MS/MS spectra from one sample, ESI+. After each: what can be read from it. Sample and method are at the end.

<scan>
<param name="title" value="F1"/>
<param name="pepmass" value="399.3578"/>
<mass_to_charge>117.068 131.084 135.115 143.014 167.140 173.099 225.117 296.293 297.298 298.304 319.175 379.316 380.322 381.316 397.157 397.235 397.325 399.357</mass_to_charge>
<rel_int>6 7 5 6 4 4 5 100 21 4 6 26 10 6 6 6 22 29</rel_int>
<ann>"" "C10H11+" "" "" "" "" "" "C19H38NO+" "" "" "" "" "" "" "" "" "" "C23H47N2O3+ (precursor)"</ann>
</scan>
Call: Likely formula C23H46N2O3 ([M+H]+, ion C23H47N2O3+). Elutes at 5.8 min.
Chance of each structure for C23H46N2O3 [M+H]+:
  pendecamaine, CCCCCCCCCCCCCCCC(=O)NCCC[N+](C)(C)CC(=O)[O-] 0.50
  not listed 0.50

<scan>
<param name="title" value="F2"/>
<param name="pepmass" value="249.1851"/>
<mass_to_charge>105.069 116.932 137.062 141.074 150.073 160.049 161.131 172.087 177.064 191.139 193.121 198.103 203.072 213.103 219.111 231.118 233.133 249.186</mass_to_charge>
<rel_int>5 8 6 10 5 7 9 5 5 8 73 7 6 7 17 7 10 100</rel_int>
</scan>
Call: Precursor loses C4H8 to 193.121. Fragments with one fitting formula: 105.069 C8H9+. Tentative formulas, best first: C16H25O2+ 0.08. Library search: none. Elutes at 5.9 min.

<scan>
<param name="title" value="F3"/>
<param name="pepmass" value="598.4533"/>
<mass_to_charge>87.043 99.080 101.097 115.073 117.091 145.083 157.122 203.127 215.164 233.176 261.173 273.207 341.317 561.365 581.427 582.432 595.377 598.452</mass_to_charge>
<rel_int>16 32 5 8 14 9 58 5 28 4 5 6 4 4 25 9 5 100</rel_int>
<ann>"C4H7O2+" "C6H11O+" "C6H13O+" "" "C6H13O2+" "" "C9H17O2+" "C10H19O4+" "C12H23O3+" "" "" "" "" "" "C30H61O10+ (loss of NH3)" "" "" "C30H64NO10+ (precursor)"</ann>
</scan>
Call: Ion formula probably C30H64NO10+. Elutes at 6.0 min.

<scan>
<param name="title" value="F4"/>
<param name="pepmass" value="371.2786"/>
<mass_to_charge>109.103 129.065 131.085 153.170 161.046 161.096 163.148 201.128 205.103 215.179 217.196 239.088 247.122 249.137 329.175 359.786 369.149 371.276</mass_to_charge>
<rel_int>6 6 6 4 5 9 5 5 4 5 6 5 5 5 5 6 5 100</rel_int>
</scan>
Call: Ion formula C21H39O5+; adduct and structure open. A better scan would help confirm this. Elutes at 6.0 min.

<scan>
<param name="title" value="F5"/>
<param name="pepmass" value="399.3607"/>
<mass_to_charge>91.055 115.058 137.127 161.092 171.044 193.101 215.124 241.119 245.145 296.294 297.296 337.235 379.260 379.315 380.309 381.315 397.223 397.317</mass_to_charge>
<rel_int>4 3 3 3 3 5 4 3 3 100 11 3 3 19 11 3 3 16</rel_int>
<ann>"C7H7+" "" "" "" "" "" "" "" "" "C19H38NO+" "" "" "" "" "" "" "" ""</ann>
</scan>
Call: Likely pendecamaine, CCCCCCCCCCCCCCCC(=O)NCCC[N+](C)(C)CC(=O)[O-] or a close isomer (C23H46N2O3, [M+H]+). Elutes at 5.9 min.
Chance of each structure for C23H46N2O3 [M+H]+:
  pendecamaine, CCCCCCCCCCCCCCCC(=O)NCCC[N+](C)(C)CC(=O)[O-] 0.76
  not listed 0.24

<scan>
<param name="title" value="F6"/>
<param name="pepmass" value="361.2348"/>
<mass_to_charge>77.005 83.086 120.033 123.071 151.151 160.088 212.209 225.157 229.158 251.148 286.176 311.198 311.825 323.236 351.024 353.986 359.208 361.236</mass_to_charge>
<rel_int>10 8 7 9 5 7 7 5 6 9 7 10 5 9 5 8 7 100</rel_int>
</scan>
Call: Ion formula probably C20H34NaO4+. A better scan would help confirm this. Elutes at 6.0 min.

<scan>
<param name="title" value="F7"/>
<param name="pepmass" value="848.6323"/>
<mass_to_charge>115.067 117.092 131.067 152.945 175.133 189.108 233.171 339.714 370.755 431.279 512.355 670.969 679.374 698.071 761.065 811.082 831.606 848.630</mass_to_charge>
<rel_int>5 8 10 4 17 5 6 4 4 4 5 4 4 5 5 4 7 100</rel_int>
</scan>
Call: Ion formula probably C42H90NO15+. A better scan would help confirm this. Elutes at 6.0 min.

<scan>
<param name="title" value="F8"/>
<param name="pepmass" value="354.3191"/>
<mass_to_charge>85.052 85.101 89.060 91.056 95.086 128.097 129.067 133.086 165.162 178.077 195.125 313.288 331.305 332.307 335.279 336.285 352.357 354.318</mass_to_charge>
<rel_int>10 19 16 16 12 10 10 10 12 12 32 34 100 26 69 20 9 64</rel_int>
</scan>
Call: Fragments with one fitting formula: 133.086 C6H13O3+, 95.086 C7H11+, 89.060 C4H9O2+, 85.101 C6H13+. Formula: undetermined. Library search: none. Elutes at 5.8 min.

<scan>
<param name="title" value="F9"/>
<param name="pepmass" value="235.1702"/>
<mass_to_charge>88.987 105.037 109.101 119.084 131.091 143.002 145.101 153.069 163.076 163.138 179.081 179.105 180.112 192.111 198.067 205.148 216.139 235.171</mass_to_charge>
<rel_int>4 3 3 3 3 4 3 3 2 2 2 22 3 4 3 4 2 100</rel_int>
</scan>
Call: Fragments with one fitting formula: 145.101 C11H13+, 109.101 C8H13+. Formula: undetermined. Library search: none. Elutes at 5.9 min.

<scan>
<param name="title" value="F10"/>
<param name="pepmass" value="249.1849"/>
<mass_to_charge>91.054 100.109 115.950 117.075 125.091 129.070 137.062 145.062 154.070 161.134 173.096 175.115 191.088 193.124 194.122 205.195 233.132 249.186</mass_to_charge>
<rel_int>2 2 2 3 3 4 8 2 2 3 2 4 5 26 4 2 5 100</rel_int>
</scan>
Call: Ion formula probably C16H25O2+. Elutes at 5.9 min.

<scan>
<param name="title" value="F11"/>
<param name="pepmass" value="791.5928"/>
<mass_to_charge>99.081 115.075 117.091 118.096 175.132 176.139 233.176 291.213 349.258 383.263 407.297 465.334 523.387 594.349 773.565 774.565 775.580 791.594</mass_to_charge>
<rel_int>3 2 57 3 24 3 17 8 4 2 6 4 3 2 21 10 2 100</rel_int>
<ann>"" "" "C6H13O2+" "" "C9H19O3+" "" "" "" "C18H37O6+" "" "" "C24H50O6P+" "C26H56N2O6P+" "" "" "C42H81NO9P+ (loss of NH3)" "" "C42H84N2O9P+ (precursor)"</ann>
</scan>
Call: A weak lead: PC 34:2;O, C42H80NO9P, [M+NH4]+. A better scan would help confirm this. Elutes at 5.8 min.

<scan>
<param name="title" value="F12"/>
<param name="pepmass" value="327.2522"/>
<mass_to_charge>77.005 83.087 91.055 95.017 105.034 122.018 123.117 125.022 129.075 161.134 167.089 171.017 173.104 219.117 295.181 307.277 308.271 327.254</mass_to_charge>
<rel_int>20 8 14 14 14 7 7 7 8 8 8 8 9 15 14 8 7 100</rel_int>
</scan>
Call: Ion formula C19H35O4+; adduct and structure open. A better scan would help confirm this. Elutes at 5.9 min.

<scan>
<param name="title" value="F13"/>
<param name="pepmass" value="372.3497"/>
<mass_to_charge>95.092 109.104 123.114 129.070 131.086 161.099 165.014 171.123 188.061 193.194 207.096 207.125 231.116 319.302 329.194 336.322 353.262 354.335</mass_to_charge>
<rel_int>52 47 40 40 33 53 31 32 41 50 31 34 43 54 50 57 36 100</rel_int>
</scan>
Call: Ion formula probably C22H46NO3+. A better scan would help confirm this. Elutes at 6.0 min.

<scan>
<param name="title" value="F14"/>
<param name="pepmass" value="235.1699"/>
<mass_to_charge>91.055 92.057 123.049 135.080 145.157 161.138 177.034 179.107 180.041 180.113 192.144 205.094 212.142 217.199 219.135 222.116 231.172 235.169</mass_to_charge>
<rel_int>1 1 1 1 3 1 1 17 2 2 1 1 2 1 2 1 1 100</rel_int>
<ann>"" "" "" "C9H11O+" "" "" "" "C11H15O2+ (loss of C4H8)" "" "" "" "" "" "" "" "" "" "C15H23O2+ (precursor)"</ann>
</scan>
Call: Likely formula C15H22O2 ([M+H]+, ion C15H23O2+). A better scan would help confirm this. Elutes at 5.9 min.

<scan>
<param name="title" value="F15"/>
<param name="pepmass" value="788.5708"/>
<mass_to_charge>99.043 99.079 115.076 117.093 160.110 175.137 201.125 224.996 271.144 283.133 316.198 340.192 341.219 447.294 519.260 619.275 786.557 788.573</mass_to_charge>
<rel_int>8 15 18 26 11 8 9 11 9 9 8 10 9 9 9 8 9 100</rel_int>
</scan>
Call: Formula: undetermined. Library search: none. Elutes at 6.0 min.

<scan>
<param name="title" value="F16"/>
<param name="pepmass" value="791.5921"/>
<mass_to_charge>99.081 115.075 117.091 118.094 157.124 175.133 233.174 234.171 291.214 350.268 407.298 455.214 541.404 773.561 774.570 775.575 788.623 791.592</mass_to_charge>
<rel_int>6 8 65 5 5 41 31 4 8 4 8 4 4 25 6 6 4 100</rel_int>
<ann>"C6H11O+" "C6H11O2+" "C6H13O2+" "" "" "C9H19O3+" "C12H25O4+" "C11H24NO4+" "" "C21H36NO3+" "" "C18H36N2O9P+" "" "" "" "" "" "C42H84N2O9P+ (precursor)"</ann>
</scan>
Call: A weak lead: PC 34:2;O, C42H80NO9P, [M+NH4]+. A better scan would help confirm this. Elutes at 5.8 min.

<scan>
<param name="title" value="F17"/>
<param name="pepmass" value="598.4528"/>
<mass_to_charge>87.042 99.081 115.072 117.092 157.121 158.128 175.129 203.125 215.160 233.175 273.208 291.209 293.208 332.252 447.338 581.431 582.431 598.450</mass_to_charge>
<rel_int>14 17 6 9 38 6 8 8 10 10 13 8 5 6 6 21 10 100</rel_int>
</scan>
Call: Ion formula probably C30H64NO10+. This ion alone may not settle the call. Elutes at 5.9 min.

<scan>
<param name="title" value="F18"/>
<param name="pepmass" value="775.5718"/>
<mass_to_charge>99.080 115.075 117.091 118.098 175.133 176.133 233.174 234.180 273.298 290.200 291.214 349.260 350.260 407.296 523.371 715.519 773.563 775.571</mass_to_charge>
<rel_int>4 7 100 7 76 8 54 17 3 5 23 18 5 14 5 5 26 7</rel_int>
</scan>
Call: Fragments with one fitting formula: 118.098 C4H12N3O+, 115.075 C6H11O2+. Formula: undetermined. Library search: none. Elutes at 5.8 min.

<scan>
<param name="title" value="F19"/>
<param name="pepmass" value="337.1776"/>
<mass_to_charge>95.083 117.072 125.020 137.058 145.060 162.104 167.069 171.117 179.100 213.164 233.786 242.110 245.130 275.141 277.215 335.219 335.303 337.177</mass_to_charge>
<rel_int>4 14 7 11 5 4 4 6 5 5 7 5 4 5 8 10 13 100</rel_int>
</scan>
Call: Fragments with one fitting formula: 171.117 C13H15+, 145.060 C5H9N2O3+. Formula: undetermined. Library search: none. Elutes at 6.0 min.

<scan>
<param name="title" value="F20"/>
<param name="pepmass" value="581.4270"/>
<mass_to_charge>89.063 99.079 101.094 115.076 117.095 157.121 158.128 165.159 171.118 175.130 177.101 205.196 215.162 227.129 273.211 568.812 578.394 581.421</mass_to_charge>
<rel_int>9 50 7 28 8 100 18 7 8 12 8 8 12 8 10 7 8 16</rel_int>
<ann>"" "C6H11O+" "" "C6H11O2+" "" "C9H17O2+" "" "" "" "" "" "" "" "" "" "" "" "C30H61O10+ (precursor)"</ann>
</scan>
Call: Ion formula probably C30H61O10+. Elutes at 6.0 min.

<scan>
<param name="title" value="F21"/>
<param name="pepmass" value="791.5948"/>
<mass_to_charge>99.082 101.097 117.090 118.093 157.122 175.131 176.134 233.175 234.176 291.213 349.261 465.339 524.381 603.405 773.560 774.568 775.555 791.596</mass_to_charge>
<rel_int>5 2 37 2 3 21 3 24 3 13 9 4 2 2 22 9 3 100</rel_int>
<ann>"" "C6H13O+" "C6H13O2+" "" "C9H17O2+" "C9H19O3+" "" "C12H25O4+" "" "" "C17H38N2O3P+" "" "" "" "" "" "C41H80N2O9P+ (loss of CH4)" "C42H84N2O9P+ (precursor)"</ann>
</scan>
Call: A weak lead: PC 34:2;O, C42H80NO9P, [M+NH4]+. A better scan would help confirm this. Elutes at 5.9 min.

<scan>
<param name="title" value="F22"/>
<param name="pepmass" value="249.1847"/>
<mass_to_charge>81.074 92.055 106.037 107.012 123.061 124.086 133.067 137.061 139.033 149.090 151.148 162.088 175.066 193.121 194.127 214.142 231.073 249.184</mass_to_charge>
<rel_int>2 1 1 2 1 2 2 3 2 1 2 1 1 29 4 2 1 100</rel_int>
<ann>"" "" "" "" "" "" "" "" "" "" "C11H19+ (loss of C5H6O2)" "" "" "C12H17O2+ (loss of C4H8)" "" "" "" "C16H25O2+ (precursor)"</ann>
</scan>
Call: Tentatively 3',5'-Bis(tert-butyl)-4'-hydroxyacetophenone, CC(=O)c1cc(C(C)(C)C)c(O)c(C(C)(C)C)c1 (C16H24O2, [M+H]+). A better scan would help confirm this. Elutes at 5.9 min.
Chance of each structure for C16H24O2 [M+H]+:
  3',5'-Bis(tert-butyl)-4'-hydroxyacetophenone, CC(=O)c1cc(C(C)(C)C)c(O)c(C(C)(C)C)c1 0.62
  not listed 0.38

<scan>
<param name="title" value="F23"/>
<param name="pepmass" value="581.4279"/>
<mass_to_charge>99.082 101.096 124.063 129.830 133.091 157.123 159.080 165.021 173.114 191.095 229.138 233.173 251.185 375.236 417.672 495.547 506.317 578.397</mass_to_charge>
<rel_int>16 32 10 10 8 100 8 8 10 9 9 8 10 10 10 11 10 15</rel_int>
<ann>"" "C6H13O+" "" "" "" "C9H17O2+" "C11H11O+" "" "" "" "" "C12H25O4+" "C12H27O5+" "" "" "" "" ""</ann>
</scan>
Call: Likely formula C30H60O10 ([M+H]+, ion C30H61O10+). A better scan would help confirm this. Elutes at 5.9 min.
Chance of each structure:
  C=CCOCC(C)OCC(C)OCC(C)OCC(C)OCC(C)OCC(C)OCC(C)OCC(C)OCC(C)O as [M+H]+ (in silico) 0.11
  C=CCOC(C)COC(C)COC(C)COC(C)COC(C)COC(C)COC(C)COC(C)COC(C)CO as [M+H]+ (in silico) 0.04
  PPG (10), CC(O)COC(C)COC(C)COC(C)COC(C)COC(C)COC(C)COC(C)COC(C)COC(C)CO as [M+H-H2O]+ 0.03
  not listed 0.82

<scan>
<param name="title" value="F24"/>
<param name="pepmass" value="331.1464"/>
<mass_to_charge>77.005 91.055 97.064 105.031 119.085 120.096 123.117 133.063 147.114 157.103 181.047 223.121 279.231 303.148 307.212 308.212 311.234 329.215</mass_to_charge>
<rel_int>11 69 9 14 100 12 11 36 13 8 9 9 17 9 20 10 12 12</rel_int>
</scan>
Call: Fragments with one fitting formula: 123.117 C9H15+, 119.085 C9H11+. Formula: undetermined. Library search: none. Elutes at 5.9 min.

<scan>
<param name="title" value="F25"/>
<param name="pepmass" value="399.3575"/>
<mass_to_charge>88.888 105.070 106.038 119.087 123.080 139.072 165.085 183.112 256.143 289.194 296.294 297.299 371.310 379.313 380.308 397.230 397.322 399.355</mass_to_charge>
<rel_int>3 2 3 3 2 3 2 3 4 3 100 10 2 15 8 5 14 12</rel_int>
<ann>"" "" "" "" "" "" "" "" "" "" "C19H38NO+" "" "" "" "" "" "" "C23H47N2O3+ (precursor)"</ann>
</scan>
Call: Likely pendecamaine, CCCCCCCCCCCCCCCC(=O)NCCC[N+](C)(C)CC(=O)[O-] or a close isomer (C23H46N2O3, [M+H]+). Elutes at 5.9 min.
Chance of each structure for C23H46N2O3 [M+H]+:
  pendecamaine, CCCCCCCCCCCCCCCC(=O)NCCC[N+](C)(C)CC(=O)[O-] 0.76
  not listed 0.24

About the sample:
Instrument: maXis
Study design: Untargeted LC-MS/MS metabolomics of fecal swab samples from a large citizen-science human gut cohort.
Run type: blank
Study: AmericanGut3K dataset
Repository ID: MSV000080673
